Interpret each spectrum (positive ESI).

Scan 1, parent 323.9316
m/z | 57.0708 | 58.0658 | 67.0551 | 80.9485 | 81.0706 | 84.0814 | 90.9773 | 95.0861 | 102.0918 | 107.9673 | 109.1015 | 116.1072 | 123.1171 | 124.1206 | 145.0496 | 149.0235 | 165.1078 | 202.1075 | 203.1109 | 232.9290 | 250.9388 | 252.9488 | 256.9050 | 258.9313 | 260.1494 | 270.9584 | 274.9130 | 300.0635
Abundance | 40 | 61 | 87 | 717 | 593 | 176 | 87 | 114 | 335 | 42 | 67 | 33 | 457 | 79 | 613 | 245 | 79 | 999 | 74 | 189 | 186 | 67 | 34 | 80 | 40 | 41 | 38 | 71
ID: Reads as inorganic or metal-containing ion. A better scan would help confirm this. Estimated probability 0.78. It comes off at 1.1 min.

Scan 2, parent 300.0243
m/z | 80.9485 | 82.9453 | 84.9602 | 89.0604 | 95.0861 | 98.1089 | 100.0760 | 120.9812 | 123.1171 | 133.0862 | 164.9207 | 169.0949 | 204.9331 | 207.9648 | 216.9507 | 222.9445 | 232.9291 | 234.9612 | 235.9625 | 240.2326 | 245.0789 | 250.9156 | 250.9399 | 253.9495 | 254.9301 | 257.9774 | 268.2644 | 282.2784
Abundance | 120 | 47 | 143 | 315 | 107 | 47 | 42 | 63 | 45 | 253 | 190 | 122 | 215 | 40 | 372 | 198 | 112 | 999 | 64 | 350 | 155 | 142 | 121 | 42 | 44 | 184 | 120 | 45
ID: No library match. No formula scored well. Neutral losses: C3H6 to 257.9774. Fragments with one fitting formula: 95.0861 C7H11+, 89.0604 C4H9O2+. Possible markers: 89.0604 (polyethylene glycol unit). It comes off at 0.9 min.

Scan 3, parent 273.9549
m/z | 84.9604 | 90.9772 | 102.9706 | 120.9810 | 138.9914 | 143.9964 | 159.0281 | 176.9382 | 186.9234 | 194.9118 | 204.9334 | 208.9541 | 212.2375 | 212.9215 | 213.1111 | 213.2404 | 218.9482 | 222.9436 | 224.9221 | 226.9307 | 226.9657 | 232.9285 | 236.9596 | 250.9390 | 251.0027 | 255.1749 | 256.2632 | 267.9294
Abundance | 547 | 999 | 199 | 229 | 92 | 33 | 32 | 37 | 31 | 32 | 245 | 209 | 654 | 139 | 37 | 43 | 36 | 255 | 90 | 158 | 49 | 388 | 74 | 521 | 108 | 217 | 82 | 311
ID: Reads as inorganic or metal-containing ion. Estimated probability 0.80. It comes off at 0.9 min.

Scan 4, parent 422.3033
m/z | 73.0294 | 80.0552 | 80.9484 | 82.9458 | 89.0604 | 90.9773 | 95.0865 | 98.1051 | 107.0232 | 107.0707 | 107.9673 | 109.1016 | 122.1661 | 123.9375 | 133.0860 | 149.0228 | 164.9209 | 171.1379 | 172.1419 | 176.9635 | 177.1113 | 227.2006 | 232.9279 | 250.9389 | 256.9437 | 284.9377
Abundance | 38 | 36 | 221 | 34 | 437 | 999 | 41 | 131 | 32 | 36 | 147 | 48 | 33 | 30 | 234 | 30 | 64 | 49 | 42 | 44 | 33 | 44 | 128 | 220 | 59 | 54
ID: Composition C23H45KNO3+; not identified further. This ion alone may not settle the call. Some main peaks are unassigned, so the spectrum may be mixed. It comes off at 1.0 min.

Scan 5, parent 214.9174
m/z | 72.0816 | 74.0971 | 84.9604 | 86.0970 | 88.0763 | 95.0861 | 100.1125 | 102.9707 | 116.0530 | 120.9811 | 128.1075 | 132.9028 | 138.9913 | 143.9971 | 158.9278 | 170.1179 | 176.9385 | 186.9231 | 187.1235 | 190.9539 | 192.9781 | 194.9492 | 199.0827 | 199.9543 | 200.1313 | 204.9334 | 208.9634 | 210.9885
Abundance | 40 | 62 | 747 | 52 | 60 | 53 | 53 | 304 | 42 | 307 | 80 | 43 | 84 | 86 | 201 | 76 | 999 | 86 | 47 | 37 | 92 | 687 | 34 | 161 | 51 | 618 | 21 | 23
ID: Reads as inorganic or metal-containing ion. Estimated probability 0.80. It comes off at 1.1 min.

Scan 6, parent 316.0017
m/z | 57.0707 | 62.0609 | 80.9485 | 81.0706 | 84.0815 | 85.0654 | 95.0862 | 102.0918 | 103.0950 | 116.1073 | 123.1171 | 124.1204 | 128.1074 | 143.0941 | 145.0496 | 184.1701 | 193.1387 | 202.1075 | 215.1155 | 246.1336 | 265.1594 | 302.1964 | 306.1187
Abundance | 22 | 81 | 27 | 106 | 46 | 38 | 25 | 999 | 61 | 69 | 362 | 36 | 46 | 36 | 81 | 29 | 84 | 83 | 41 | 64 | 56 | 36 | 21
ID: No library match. No formula scored well. Fragments with one fitting formula: 102.0918 C5H12NO+, 81.0706 C6H9+, 62.0609 C2H8NO+. It comes off at 1.1 min.

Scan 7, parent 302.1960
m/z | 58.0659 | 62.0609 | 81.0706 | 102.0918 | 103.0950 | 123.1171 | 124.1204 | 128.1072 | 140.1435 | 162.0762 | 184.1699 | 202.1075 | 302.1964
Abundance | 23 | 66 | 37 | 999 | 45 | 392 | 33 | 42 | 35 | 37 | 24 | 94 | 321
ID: [M+H]+ of C15H27NO5; a weak lead is CC1(C)CC(OC(=O)CCC(=O)O)CC(C)(C)N1CCO or something close to it. Estimated probability 0.51. It comes off at 1.1 min.
Peaks:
  302.1964 = C15H28NO5+ precursor
  202.1075 = C9H16NO4+
  128.1072 = C7H14NO+
  102.0918 = C5H12NO+
  62.0609 = C2H8NO+
Ranked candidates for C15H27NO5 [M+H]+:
  30% CC1(C)CC(O)CC(C)(C)N1CCOC(=O)CCC(=O)O
  30% CC1(C)CC(OC(=O)CCC(=O)O)CC(C)(C)N1CCO
  40% none of these

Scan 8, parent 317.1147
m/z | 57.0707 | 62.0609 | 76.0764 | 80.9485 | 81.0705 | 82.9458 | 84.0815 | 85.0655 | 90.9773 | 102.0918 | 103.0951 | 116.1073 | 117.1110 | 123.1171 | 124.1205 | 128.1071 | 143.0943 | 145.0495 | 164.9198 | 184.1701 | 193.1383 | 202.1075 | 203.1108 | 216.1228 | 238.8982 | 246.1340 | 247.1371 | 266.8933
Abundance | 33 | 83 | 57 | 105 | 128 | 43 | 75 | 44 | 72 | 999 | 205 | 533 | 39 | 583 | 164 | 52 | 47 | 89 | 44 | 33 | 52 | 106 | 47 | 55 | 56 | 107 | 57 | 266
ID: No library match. Formula candidates: C11H22N2NaO5S+, score 0.08. Fragments with one fitting formula: 102.0918 C5H12NO+, 84.0815 C5H10N+, 81.0705 C6H9+, 76.0764 C3H10NO+, 62.0609 C2H8NO+. It comes off at 1.1 min.

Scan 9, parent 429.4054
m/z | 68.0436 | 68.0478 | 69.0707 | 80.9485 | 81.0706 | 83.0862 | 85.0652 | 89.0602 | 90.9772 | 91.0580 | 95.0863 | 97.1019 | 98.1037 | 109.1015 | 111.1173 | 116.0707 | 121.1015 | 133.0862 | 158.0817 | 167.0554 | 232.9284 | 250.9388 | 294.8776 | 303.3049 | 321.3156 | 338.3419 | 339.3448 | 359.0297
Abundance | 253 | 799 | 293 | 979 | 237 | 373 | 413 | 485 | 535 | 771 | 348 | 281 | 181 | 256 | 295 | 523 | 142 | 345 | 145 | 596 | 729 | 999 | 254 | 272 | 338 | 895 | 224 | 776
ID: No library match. No formula scored well. Neutral losses: C3H9NO2 to 338.3419. Fragments with one fitting formula: 121.1015 C9H13+, 116.0707 C5H10NO2+, 111.1173 C8H15+, 109.1015 C8H13+, 97.1019 C7H13+, 95.0863 C7H11+, 89.0602 C4H9O2+, 85.0652 C5H9O+, 83.0862 C6H11+, 81.0706 C6H9+, 69.0707 C5H9+. Possible markers: 89.0602 (polyethylene glycol unit). It comes off at 1.0 min.

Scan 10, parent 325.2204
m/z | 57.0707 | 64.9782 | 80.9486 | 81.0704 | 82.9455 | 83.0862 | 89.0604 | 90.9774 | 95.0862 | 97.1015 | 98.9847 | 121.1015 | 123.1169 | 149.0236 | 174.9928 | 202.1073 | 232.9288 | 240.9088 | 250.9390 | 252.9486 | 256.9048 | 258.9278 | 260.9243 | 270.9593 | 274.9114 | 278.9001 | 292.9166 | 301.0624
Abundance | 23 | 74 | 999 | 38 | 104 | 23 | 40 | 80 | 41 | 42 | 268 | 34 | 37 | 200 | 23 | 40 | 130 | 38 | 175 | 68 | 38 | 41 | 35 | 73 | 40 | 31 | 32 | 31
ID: Best ion formula, uncertain: C18H30NO4+. The selected precursor is its M+1 isotope peak. It comes off at 1.1 min.

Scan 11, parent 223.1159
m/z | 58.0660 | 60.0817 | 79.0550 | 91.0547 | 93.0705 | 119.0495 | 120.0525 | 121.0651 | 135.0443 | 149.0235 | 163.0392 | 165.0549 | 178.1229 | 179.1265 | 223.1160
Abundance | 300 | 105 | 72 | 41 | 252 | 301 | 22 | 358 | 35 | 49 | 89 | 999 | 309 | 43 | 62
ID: Composition C12H16NO3+; not identified further. The selected precursor is its M+1 isotope peak. Estimated probability 0.95. It comes off at 0.9 min.

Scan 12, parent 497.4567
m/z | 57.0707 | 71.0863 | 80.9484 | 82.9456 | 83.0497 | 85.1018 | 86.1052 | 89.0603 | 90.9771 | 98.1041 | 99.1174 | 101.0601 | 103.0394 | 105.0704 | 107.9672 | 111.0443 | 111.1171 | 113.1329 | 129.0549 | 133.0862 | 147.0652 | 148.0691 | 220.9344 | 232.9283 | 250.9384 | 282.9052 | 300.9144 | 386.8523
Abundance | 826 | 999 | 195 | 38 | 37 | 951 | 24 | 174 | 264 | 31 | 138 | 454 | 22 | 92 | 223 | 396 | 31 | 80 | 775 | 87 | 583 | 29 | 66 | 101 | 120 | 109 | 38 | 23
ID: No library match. Formula candidates: C31H61O4+, score 0.88. The first would be C31H60O4 as [M+H]+. If C31H61O4+: fragments: 147.0652 C6H11O4+, 129.0549 C6H9O3+, 113.1329 C8H17+, 111.0443 C6H7O2+, 105.0704 C8H9+, 101.0601 C5H9O2+, 99.1174 C7H15+, 85.1018 C6H13+, 71.0863 C5H11+, 57.0707 C4H9+. It comes off at 1.1 min.

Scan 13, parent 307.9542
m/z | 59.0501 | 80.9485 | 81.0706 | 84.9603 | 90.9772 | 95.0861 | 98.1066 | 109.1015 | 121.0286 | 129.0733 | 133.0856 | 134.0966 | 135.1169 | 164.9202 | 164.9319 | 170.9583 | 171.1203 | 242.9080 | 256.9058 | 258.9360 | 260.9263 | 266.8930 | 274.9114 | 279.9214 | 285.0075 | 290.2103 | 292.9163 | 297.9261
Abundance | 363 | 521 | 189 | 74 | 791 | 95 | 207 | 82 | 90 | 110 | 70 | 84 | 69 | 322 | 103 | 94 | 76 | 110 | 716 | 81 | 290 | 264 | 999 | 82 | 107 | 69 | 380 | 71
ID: Reads as inorganic or metal-containing ion. Estimated probability 0.80. It comes off at 1.0 min.

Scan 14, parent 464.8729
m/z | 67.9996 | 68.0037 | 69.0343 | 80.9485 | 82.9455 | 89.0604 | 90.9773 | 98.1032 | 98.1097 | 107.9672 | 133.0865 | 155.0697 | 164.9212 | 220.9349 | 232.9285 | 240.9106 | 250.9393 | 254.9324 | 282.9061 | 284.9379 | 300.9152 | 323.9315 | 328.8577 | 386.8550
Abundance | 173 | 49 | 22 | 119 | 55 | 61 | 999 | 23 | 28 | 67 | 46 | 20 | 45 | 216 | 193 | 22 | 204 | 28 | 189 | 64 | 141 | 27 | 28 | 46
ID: Reads as inorganic or metal-containing ion. Estimated probability 0.80. It comes off at 1.0 min.

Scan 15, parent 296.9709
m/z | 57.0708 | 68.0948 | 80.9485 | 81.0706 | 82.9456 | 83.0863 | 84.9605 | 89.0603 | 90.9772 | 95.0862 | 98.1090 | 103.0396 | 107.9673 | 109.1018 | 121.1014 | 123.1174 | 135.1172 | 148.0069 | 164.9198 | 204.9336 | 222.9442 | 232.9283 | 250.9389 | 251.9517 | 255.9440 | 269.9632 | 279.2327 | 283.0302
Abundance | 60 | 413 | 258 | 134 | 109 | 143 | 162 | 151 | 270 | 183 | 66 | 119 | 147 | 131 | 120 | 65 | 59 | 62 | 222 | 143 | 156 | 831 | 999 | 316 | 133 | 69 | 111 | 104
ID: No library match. No formula scored well. Fragments with one fitting formula: 95.0862 C7H11+, 89.0603 C4H9O2+, 83.0863 C6H11+, 81.0706 C6H9+, 57.0708 C4H9+. Possible markers: 89.0603 (polyethylene glycol unit). It comes off at 1.1 min.

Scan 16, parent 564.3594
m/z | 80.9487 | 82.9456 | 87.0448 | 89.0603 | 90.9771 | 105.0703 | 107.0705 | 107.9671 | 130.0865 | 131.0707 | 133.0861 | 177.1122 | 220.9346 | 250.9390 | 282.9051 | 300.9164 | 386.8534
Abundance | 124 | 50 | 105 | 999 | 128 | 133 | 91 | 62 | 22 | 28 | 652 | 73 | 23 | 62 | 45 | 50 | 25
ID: [M+NH4]+ of C24H50O13; probably dodecaethylene glycol, OCCOCCOCCOCCOCCOCCOCCOCCOCCOCCOCCOCCO or a near isomer. Estimated probability 0.82. It comes off at 1.0 min.
Peaks:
  177.1122 = C8H17O4+
  133.0861 = C6H13O3+
  107.0705 = C4H11O3+
  105.0703 = C8H9+
  89.0603 = C4H9O2+
  87.0448 = C4H7O2+
Ranked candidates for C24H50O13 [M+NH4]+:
  39% dodecaethylene glycol, OCCOCCOCCOCCOCCOCCOCCOCCOCCOCCOCCOCCO
  61% none of these

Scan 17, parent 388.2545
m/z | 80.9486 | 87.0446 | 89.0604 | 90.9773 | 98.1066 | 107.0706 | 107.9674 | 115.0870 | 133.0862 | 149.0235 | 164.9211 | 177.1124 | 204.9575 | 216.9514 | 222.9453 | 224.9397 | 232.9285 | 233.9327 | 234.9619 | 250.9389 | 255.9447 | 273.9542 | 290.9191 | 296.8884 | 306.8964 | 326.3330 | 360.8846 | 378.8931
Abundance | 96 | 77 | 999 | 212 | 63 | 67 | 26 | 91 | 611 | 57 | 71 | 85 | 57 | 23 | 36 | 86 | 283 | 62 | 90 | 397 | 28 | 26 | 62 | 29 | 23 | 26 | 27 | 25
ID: Likely Octaethylene glycol, OCCOCCOCCOCCOCCOCCOCCOCCO (C16H34O9, [M+NH4]+). Estimated probability 0.87. It comes off at 1.0 min.
Peaks:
  177.1124 = C8H17O4+
  149.0235 = C8H5O3+
  133.0862 = C6H13O3+
  107.0706 = C4H11O3+
  89.0604 = C4H9O2+
  87.0446 = C4H7O2+
Ranked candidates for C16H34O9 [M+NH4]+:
  87% Octaethylene glycol, OCCOCCOCCOCCOCCOCCOCCOCCO
  13% none of these

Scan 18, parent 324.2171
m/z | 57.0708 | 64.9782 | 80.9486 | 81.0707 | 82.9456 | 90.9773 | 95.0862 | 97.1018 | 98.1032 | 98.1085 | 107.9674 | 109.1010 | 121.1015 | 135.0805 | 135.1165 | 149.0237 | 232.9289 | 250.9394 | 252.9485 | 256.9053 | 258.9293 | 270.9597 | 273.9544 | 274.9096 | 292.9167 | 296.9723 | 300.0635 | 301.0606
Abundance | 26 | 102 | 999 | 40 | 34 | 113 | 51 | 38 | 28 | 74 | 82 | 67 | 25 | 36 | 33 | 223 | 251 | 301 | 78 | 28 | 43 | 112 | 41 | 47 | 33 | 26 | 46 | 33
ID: Likely formula C18H26O4 ([M+NH4]+, ion C18H30NO4+). Some main peaks are unassigned, so the spectrum may be mixed. It comes off at 1.0 min.

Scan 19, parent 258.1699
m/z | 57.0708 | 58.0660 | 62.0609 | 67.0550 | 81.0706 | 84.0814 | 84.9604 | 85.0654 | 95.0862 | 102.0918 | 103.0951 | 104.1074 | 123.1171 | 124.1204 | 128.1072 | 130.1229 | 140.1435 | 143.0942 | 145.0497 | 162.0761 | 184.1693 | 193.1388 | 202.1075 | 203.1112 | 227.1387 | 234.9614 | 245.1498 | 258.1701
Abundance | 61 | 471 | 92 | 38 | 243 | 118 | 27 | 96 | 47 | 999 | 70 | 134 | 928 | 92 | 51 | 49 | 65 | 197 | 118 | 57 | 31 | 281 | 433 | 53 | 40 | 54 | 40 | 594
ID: Likely formula C13H23NO4 ([M+H]+, ion C13H24NO4+). Estimated probability 0.83. It comes off at 1.1 min.
Peaks:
  258.1701 = C13H24NO4+ precursor
  202.1075 = C9H16NO4+ loss of C4H8
  162.0761 = C6H12NO4+ loss of C7H12
  145.0497 = C6H9O4+
  140.1435 = C9H18N+
  130.1229 = C7H16NO+
  128.1072 = C7H14NO+
  104.1074 = C5H14NO+
  102.0918 = C5H12NO+
  95.0862 = C7H11+
  85.0654 = C5H9O+
  84.0814 = C5H10N+
  81.0706 = C6H9+
  62.0609 = C2H8NO+
  58.0660 = C3H8N+
  57.0708 = C4H9+

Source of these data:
Sample origin: Mus musculus
Acquired on: Q Exactive Plus
Strain: Neuro-2a
Material: cells
Treatment: imidacloprid
Project: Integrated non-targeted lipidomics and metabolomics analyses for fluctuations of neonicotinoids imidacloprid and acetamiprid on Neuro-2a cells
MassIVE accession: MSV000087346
